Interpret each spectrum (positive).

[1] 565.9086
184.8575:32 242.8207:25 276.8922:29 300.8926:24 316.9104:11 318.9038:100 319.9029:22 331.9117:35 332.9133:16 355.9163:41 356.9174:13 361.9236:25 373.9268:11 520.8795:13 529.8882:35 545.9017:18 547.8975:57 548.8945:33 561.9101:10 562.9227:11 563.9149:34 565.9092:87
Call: Likely inorganic or metal-containing ion. Eluted at 9.3 min.

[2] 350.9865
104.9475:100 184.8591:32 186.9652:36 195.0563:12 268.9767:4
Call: Likely inorganic or metal-containing ion. Eluted at 6.1 min.

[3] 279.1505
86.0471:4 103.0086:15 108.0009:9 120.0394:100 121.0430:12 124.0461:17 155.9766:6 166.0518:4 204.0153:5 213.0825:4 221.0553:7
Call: Candidate ion formulas, none certain: C10H23N4O3S+ 0.29. Eluted at 2.7 min.

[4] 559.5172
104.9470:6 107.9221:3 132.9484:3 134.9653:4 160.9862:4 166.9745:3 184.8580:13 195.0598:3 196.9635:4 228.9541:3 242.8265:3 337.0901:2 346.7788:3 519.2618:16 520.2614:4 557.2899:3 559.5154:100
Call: Likely inorganic or metal-containing ion. Eluted at 9.2 min.

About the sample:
Organism: Pseudomonas fluorescens
Instrument: impact HD
Extract: 50% methanol in water
Time: day 4
Material: ground coffee culture extract
Project: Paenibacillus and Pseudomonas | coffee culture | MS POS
